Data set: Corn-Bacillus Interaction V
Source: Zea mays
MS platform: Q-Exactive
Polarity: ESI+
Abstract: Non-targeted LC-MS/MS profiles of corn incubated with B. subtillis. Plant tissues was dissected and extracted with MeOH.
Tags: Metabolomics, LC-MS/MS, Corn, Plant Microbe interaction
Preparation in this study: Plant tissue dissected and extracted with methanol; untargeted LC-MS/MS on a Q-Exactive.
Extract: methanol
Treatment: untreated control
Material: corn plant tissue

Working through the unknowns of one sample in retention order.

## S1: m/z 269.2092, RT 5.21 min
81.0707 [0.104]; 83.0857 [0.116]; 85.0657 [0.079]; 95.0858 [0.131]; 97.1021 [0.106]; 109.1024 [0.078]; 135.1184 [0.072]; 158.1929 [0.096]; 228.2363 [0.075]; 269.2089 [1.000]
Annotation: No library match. No formula scored well.

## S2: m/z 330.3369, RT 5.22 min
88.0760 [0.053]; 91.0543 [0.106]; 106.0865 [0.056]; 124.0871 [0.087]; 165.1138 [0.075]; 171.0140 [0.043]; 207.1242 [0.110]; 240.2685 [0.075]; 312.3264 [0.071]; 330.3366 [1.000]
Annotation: The ion is C20H44NO2+. This scan alone may not settle the call.

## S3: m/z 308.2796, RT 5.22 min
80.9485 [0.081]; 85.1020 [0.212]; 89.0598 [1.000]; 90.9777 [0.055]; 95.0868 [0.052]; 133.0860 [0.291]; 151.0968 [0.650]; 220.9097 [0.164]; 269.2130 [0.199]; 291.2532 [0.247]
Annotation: Tentatively 2-[2-(2-decoxyethoxy)ethoxy]ethanol, CCCCCCCCCCOCCOCCOCCO or a related isomer (C16H34O4, [M+NH4]+). Class: Organooxygen compounds.
Possible structures for C16H34O4 [M+NH4]+ (probability): 2-[2-(2-decoxyethoxy)ethoxy]ethanol, CCCCCCCCCCOCCOCCOCCO (0.54); 2-[2-[2-(8-methylnonoxy)ethoxy]ethoxy]ethanol, CC(C)CCCCCCCOCCOCCOCCO (0.11); not listed (0.35)
Fragment ions: 291.2532: C16H35O4+ (loss of NH3); 151.0968: C6H15O4+ (loss of C10H23N); 95.0868: C7H11+; 85.1020: C6H13+

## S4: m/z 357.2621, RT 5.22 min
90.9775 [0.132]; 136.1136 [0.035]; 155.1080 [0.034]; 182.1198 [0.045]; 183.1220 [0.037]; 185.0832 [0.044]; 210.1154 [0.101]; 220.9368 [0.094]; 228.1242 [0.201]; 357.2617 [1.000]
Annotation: Best ion formula, uncertain: C20H37O5+. This scan alone may not settle the call.

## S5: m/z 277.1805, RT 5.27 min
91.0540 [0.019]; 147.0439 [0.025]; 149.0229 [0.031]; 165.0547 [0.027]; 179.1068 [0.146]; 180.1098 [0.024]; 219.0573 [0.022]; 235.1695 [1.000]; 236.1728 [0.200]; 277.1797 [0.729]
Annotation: C17H25O3+; most likely C17H24O3 as [M+H]+. No structure assigned.
Possible structures for C17H24O3 [M+H]+ (probability): (2,6-ditert-butyl-4-formylphenyl) acetate, CC(=O)Oc1c(C(C)(C)C)cc(C=O)cc1C(C)(C)C (0.17); (2,4-ditert-butyl-6-formylphenyl) acetate, CC(=O)Oc1c(C=O)cc(C(C)(C)C)cc1C(C)(C)C (0.03); not listed (0.80)
Fragment ions: 277.1797: C17H25O3+ (precursor); 235.1695: C15H23O2+ (loss of C2H2O); 179.1068: C11H15O2+ (loss of C6H10O)

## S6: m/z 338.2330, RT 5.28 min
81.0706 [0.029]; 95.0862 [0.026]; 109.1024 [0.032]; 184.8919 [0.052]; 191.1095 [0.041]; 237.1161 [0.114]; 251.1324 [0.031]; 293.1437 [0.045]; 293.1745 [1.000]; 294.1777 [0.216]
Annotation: Best ion formula, uncertain: C19H32NO4+. This ion alone may not settle the call.
Fragment ions: 293.1745: C17H25O4+ (loss of C2H7N)

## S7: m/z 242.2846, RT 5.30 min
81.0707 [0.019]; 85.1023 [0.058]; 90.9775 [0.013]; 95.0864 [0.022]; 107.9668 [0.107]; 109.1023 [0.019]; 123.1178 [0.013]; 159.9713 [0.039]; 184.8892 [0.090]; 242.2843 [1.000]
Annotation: Best ion formula, uncertain: C16H36N+.

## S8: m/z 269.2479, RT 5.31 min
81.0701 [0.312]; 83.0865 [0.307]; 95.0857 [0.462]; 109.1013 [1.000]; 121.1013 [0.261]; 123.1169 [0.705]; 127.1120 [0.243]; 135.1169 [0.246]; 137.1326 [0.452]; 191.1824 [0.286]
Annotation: C17H33O2+; most likely C17H32O2 as [M+H]+. No structure assigned.
Fragment ions: 137.1326: C10H17+ (loss of C7H16O2); 135.1169: C10H15+ (loss of C7H18O2); 127.1120: C8H15O+ (loss of C9H18O); 123.1169: C9H15+ (loss of C8H18O2); 121.1013: C9H13+ (loss of C8H20O2); 109.1013: C8H13+ (loss of C9H20O2); 95.0857: C7H11+ (loss of C10H22O2); 83.0865: C6H11+ (loss of C11H22O2); 81.0701: C6H9+ (loss of C11H24O2)

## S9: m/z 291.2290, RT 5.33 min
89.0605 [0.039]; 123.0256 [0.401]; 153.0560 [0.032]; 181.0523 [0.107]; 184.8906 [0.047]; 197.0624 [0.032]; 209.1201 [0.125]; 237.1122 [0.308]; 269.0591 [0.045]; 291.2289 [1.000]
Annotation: The ion is C17H32NaO2+. This ion alone may not settle the call.

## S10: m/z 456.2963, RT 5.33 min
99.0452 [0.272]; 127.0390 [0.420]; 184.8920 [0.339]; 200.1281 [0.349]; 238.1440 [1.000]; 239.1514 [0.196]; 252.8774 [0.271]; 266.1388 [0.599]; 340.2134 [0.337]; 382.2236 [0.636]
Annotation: Best ion formula, uncertain: C24H42NO7+.
Fragment ions: 382.2236: C20H32NO6+ (loss of C4H10O); 340.2134: C18H30NO5+ (loss of C6H12O2); 266.1388: C14H20NO4+ (loss of C10H22O3); 239.1514: C13H21NO3+•; 238.1440: C13H20NO3+; 200.1281: C10H18NO3+; 127.0390: C6H7O3+; 99.0452: C5H7O2+

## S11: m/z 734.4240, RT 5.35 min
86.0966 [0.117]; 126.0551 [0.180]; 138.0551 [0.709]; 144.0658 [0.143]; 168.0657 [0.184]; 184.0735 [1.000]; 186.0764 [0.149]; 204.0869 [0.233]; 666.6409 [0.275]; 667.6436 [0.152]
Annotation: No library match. No formula scored well.

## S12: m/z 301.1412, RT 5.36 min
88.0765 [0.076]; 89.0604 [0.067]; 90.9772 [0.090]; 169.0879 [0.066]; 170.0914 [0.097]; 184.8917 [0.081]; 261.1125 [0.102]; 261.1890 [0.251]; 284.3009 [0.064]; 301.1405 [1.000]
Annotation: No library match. No formula scored well.

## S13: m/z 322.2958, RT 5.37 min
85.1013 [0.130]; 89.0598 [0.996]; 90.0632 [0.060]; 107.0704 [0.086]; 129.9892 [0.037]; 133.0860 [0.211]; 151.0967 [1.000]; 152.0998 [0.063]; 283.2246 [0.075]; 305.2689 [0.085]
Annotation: Tentatively 2-[2-(2-undecoxyethoxy)ethoxy]ethanol, CCCCCCCCCCCOCCOCCOCCO or a related isomer (C17H36O4, [M+NH4]+). Class: Organooxygen compounds.
Possible structures for C17H36O4 [M+NH4]+ (probability): 2-[2-(2-undecoxyethoxy)ethoxy]ethanol, CCCCCCCCCCCOCCOCCOCCO (0.68); 2-[2-[2-(9-methyldecoxy)ethoxy]ethoxy]ethanol, CC(C)CCCCCCCCOCCOCCOCCO (0.07); not listed (0.25)
Fragment ions: 305.2689: C17H37O4+ (loss of NH3); 151.0967: C6H15O4+ (loss of C11H25N); 107.0704: C4H11O3+; 85.1013: C6H13+

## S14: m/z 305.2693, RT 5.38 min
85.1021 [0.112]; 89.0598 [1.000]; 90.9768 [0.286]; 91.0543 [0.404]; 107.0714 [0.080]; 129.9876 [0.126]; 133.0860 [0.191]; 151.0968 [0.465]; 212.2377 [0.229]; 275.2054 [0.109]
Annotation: [M+H]+ of C17H36O4; probably 2-[2-(2-undecoxyethoxy)ethoxy]ethanol, CCCCCCCCCCCOCCOCCOCCO or a near isomer.
Possible structures for C17H36O4 [M+H]+ (probability): 2-[2-(2-undecoxyethoxy)ethoxy]ethanol, CCCCCCCCCCCOCCOCCOCCO (0.74); not listed (0.26)
Fragment ions: 151.0968: C6H15O4+ (loss of C11H22); 107.0714: C4H11O3+ (loss of C13H26O); 91.0543: C7H7+; 85.1021: C6H13+

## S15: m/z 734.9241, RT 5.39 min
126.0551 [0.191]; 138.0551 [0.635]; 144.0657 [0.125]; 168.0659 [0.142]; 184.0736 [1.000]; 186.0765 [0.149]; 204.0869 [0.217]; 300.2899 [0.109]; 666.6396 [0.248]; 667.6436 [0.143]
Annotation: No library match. No formula scored well.
